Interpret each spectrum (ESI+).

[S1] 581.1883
293.1495/26
292.1035/53
291.0977/335 [C14H15N2O5+]
274.0913/32
273.0873/200 [C14H13N2O4+]
255.0759/39
247.1033/31
246.0959/134
245.0927/1000 [C13H13N2O3+]
231.0768/38
229.0952/25
228.0862/56
227.0816/297 [C13H11N2O2+]
201.1021/92 [C12H13N2O+]
189.0729/30
188.0712/269 [C11H10NO2+]
185.0721/76 [C11H9N2O+]
184.0762/64 [C12H10NO+]
170.0602/43 [C11H8NO+]
159.0921/123 [C10H11N2+]
131.0674/24
130.0653/241 [C9H8N+]
ID: Tentatively Malonyltryptophan, O=C(O)CC(=O)NC(Cc1c[nH]c2ccccc12)C(=O)O (C14H14N2O5, [2M+H]+). Another ion of the same compound would help confirm this. Elutes at 3.2 min.

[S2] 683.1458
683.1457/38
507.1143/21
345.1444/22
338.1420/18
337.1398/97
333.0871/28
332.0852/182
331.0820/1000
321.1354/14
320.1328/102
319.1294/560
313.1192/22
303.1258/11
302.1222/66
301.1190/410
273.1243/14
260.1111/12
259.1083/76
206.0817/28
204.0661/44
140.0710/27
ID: The ion is C29H31O19+. Elutes at 3.4 min.

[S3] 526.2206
494.1942/236 [C26H28N3O7+ loss of CH4O]
386.1443/65
385.1408/157 [C20H21N2O6+]
355.1267/109 [C16H21NO8+•]
354.1199/282
353.1154/1000 [C19H17N2O5+]
335.1040/208 [C19H15N2O4+]
326.1253/111
325.1193/621 [C18H17N2O4+]
314.1236/69
313.1205/190 [C17H17N2O4+]
309.1214/64
307.1079/62 [C18H15N2O3+]
297.1282/77 [C22H17O+]
295.1092/157 [C17H15N2O3+]
293.0935/98 [C17H13N2O3+]
292.1410/136 [C12H22NO7+]
279.1150/107 [C17H15N2O2+]
267.1183/120
204.0682/99
140.0716/74 [C7H10NO2+]
135.1175/81 [C10H15+]
ID: Ion formula probably C27H32N3O8+. Elutes at 3.7 min.

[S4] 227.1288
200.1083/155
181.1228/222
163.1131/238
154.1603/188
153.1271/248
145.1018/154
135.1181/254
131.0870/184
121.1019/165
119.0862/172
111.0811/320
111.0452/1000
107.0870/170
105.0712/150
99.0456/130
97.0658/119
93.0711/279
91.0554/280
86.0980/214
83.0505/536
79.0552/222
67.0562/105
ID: Losses from the precursor: CH2O2 to 181.1228, CH2O2 + H2O to 163.1131. By mass alone: 163.1131 C11H15O+, 135.1181 C10H15+, 121.1019 C9H13+, 119.0862 C9H11+, 111.0452 C6H7O2+, 107.0870 C8H11+, 105.0712 C8H9+, 99.0456 C5H7O2+, 97.0658 C6H9O+, 93.0711 C7H9+, 91.0554 C7H7+, 83.0505 C5H7O+, 79.0552 C6H7+. Often a marker: 91.0554 (benzyl or tropylium); isomers are possible. No formula scored well. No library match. Elutes at 3.8 min.

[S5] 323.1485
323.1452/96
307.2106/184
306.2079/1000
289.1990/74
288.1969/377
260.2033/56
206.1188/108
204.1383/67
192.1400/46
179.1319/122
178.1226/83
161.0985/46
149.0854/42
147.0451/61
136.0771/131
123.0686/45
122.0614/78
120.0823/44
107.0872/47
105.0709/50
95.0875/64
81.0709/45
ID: By mass alone: 136.0771 C8H10NO+, 122.0614 C7H8NO+, 105.0709 C8H9+. No formula scored well. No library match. Elutes at 4.0 min.

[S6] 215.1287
151.1113/130
144.0918/57
134.1057/72
133.1017/462 [C10H13+ loss of CH6O4]
131.0874/84
128.0642/109
123.1203/115
123.0811/86 [C8H11O+ loss of C3H8O3]
109.1022/1000 [C8H13+]
109.0658/117 [C7H9O+]
107.0864/676 [C8H11+]
105.0717/840
105.0480/65
97.0676/55
95.0861/138 [C7H11+]
95.0500/152 [C6H7O+]
91.0550/559 [C7H7+]
85.0669/111
83.0498/60 [C5H7O+]
81.0711/581 [C6H9+]
79.0545/243 [C6H7+]
67.0557/128
ID: Ion C11H19O4+, likely [M+H]+ of C11H18O4; structure open. Elutes at 4.3 min.

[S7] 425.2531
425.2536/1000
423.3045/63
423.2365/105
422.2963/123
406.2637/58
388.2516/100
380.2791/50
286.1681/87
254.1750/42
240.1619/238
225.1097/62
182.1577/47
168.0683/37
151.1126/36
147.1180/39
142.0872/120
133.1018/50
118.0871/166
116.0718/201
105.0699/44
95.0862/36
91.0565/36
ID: By mass alone: 147.1180 C11H15+, 133.1018 C10H13+, 118.0871 C5H12NO2+, 116.0718 C5H10NO2+, 105.0699 C8H9+, 95.0862 C7H11+. No formula scored well. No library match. Elutes at 4.4 min.

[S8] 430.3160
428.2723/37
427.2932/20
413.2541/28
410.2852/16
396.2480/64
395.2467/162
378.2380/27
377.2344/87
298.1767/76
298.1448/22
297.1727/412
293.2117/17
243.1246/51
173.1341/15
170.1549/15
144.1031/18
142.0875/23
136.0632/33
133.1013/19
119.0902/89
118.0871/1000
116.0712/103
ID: By mass alone: 118.0871 C5H12NO2+, 116.0712 C5H10NO2+. No formula scored well. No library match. Elutes at 4.4 min.

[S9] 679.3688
505.1859/47
457.3336/131 [C29H45O4+]
455.3165/40 [C29H43O4+]
439.3212/117 [C29H43O3+]
421.3148/52 [C29H41O2+]
411.3256/100 [C28H43O2+]
409.3101/50 [C28H41O2+]
395.3324/48 [C28H43O+]
393.3173/117 [C28H41O+]
353.2244/50
352.2173/202
351.2160/1000 [C20H31O5+]
350.2032/79
349.1987/286 [C27H25+]
247.1707/39
203.1801/162 [C15H23+]
191.1442/48 [C13H19O+]
189.1644/55 [C14H21+]
187.1480/81 [C14H19+]
175.1496/42 [C13H19+]
173.1326/45 [C13H17+]
163.1473/49
ID: Ion formula probably C36H55O12+. Elutes at 4.5 min.

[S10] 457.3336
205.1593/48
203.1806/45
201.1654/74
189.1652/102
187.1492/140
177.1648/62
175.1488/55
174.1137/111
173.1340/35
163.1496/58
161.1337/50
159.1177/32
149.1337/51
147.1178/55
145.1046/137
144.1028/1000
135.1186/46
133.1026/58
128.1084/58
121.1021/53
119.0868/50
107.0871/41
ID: By mass alone: 163.1496 C12H19+, 149.1337 C11H17+, 147.1178 C11H15+, 133.1026 C10H13+, 128.1084 C7H14NO+, 121.1021 C9H13+. No formula scored well. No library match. Elutes at 4.6 min.

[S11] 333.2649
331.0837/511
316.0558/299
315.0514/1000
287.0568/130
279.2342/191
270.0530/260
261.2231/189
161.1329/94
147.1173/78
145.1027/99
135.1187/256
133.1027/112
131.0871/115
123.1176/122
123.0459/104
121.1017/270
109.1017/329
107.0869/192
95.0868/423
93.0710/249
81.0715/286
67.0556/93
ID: Ion C18H37O5+, likely [M+H]+ of C18H36O5; structure open. Much of the strong signal is not assigned to this ion. Elutes at 4.7 min.

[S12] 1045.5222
715.3333/282
543.3680/255
526.3634/186
525.3580/745
507.3498/266 [C33H47O4+]
458.3372/388
457.3332/1000 [C29H45O4+]
439.3537/199
439.3240/340 [C29H43O3+]
422.3504/204
421.3476/604 [C30H45O+]
411.3260/157 [C28H43O2+]
393.3179/165 [C28H41O+]
279.1084/156 [C11H19O8+]
263.0414/417 [C9H11O9+]
203.1800/191 [C15H23+]
201.1646/141 [C15H21+]
177.1643/158 [C13H21+]
171.0296/158 [C7H7O5+]
147.0664/185 [C6H11O4+]
141.0183/154 [C6H5O4+]
129.0564/182
ID: Ion C51H81O22+, likely [M+H]+ of C51H80O22; structure open. Elutes at 4.7 min.

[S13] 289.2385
217.1963/268 [C16H25+ loss of H8O4]
161.1322/417
147.1179/353 [C11H15+]
145.1020/250 [C11H13+]
137.1338/258 [C10H17+]
135.1180/759 [C10H15+]
133.1026/590 [C10H13+]
131.0868/208 [C10H11+]
121.1019/693 [C9H13+]
119.0848/670
109.1019/552 [C8H13+]
107.0859/654 [C8H11+]
105.0708/706 [C8H9+]
97.1015/414 [C7H13+]
97.0671/230
95.0861/1000 [C7H11+]
93.0708/608 [C7H9+]
91.0557/448 [C7H7+]
83.0866/360 [C6H11+]
81.0715/653
79.0551/259 [C6H7+]
69.0709/311 [C5H9+]
ID: Ion C16H33O4+, likely [M+H]+ of C16H32O4; structure open. Elutes at 4.9 min.
Ranked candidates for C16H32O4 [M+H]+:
  6% 9,16-dihydroxy-palmitic acid, O=C(O)CCCCCCCC(O)CCCCCCCO
  5% 10,16-dihydroxyhexadecanoic acid, O=C(O)CCCCCCCCC(O)CCCCCCO
  4% 8,16-dihydroxyhexadecanoic acid, O=C(O)CCCCCCC(O)CCCCCCCCO
  85% not listed

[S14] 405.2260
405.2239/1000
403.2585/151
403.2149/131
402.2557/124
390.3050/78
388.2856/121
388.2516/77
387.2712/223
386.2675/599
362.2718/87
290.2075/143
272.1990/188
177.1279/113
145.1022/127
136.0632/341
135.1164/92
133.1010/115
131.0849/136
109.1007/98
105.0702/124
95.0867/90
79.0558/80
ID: By mass alone: 145.1022 C11H13+, 133.1010 C10H13+, 105.0702 C8H9+, 95.0867 C7H11+. No formula scored well. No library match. Elutes at 4.9 min.

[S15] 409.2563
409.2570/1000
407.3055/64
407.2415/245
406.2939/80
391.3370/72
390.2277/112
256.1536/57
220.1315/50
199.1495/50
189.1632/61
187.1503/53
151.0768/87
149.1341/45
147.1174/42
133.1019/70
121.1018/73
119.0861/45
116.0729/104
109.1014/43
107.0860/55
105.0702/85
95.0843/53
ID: By mass alone: 149.1341 C11H17+, 147.1174 C11H15+, 133.1019 C10H13+, 121.1018 C9H13+, 119.0861 C9H11+, 109.1014 C8H13+, 107.0860 C8H11+, 105.0702 C8H9+. No formula scored well. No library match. Elutes at 5.2 min.

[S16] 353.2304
353.2304/1000 [precursor]
351.2144/242
351.1756/86
263.1539/46
259.2061/55
181.0863/48 [C10H13O3+]
173.1339/59 [C13H17+]
171.1162/56
168.1062/56
159.1180/45 [C12H15+]
147.1181/102 [C11H15+]
133.1014/134 [C10H13+]
131.0863/49 [C10H11+]
119.0863/108 [C9H11+]
109.1024/65 [C8H13+]
107.0852/80 [C8H11+]
105.0676/68
95.0856/58 [C7H11+]
93.0702/71 [C7H9+]
91.0561/53
81.0727/56
79.0546/54 [C6H7+]
ID: Ion formula probably C18H34NaO5+. Another ion of the same compound would help confirm this. Elutes at 5.4 min.

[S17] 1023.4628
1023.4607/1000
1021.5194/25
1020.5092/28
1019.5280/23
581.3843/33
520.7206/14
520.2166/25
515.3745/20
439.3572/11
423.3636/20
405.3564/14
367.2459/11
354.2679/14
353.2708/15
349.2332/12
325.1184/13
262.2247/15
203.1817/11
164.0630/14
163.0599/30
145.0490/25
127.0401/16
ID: By mass alone: 127.0401 C6H7O3+. No formula scored well. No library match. Elutes at 5.6 min.

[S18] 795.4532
440.3618/446
439.3578/1000 [C30H47O2+]
423.3561/88
422.3522/225
421.3482/632 [C30H45O+]
409.3480/100 [C29H45O+]
381.3169/149 [C27H41O+]
313.2536/90 [C22H33O+]
245.1917/233 [C17H25O+]
233.1909/85 [C16H25O+]
219.1762/173 [C15H23O+]
217.1971/87 [C16H25+]
215.1828/145
205.1599/96 [C14H21O+]
201.1661/131
189.1651/99 [C14H21+]
177.1646/100 [C13H21+]
177.0406/106 [C6H9O6+]
163.0606/116 [C6H11O5+]
159.0295/132 [C6H7O5+]
145.0510/93 [C6H9O4+]
141.0194/435 [C6H5O4+]
ID: [M+H]+ of C42H66O14; probably CC1(C)CC(=O)C2(C)CCC3(C)C(=CCC4C5(C)CCC(OC6OC(C(=O)O)C(O)C(O)C6OC6OC(CO)C(O)C(O)C6O)C(C)(CO)C5CCC43C)C2C1 or a near isomer. Elutes at 5.6 min.

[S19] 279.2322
279.2304/160 [precursor]
277.2167/215
173.1315/177
149.1315/186
147.1185/253 [C11H15+]
145.1007/229
137.1317/169
135.1181/450 [C10H15+]
133.1022/424 [C10H13+]
131.0864/325 [C10H11+]
121.1020/369 [C9H13+]
119.0860/307 [C9H11+]
117.0701/165 [C9H9+]
109.1015/447 [C8H13+]
107.0852/366 [C8H11+]
105.0701/433 [C8H9+]
95.0860/1000 [C7H11+]
93.0716/633
91.0547/443 [C7H7+]
81.0714/611
79.0559/396
67.0561/319
ID: The ion is C18H31O2+. Class: Fatty Acyls. A better scan would help confirm this. Elutes at 5.7 min.

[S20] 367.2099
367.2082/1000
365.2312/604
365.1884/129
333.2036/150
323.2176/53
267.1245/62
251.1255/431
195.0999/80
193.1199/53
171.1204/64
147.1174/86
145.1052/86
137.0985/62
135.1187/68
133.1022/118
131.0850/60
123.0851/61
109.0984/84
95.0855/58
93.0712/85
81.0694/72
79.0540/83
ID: Ion formula probably C18H32NaO6+. The call may need more than this one scan. Elutes at 5.7 min.

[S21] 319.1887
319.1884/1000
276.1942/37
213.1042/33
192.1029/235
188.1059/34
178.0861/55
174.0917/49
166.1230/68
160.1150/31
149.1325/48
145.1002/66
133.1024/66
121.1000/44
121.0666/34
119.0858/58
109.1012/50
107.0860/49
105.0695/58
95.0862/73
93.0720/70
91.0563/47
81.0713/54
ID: By mass alone: 149.1325 C11H17+, 133.1024 C10H13+, 119.0858 C9H11+, 109.1012 C8H13+, 107.0860 C8H11+, 95.0862 C7H11+, 81.0713 C6H9+. No formula scored well. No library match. Elutes at 5.8 min.

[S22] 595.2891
593.3350/291
592.3585/98
371.2105/94 [C19H31O7+]
338.2366/59
337.2345/259
336.2634/341
335.2594/1000 [C21H35O3+]
317.0637/60 [C9H18O10P+]
293.2097/60
281.1337/78 [C22H17+]
261.2206/98 [C18H29O+]
173.1351/55
161.1324/89 [C12H17+]
155.0124/172
147.1166/51 [C11H15+]
135.1190/76
133.1009/111 [C10H13+]
121.1016/91 [C9H13+]
107.0857/57 [C8H11+]
98.9843/77 [H4O4P+]
93.0706/67 [C7H9+]
81.0707/59 [C6H9+]
ID: Tentatively the lipid LPI 18:3 (C27H47O12P, [M+H]+). Elutes at 5.9 min.

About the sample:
Organism listed for the study: Rhinoceros
Instrument: maXis
Preparation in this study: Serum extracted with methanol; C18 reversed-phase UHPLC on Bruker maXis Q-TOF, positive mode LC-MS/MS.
Study: SD Zoo - Rhino serum - 2020
Tags: Rhino, serum metabolome
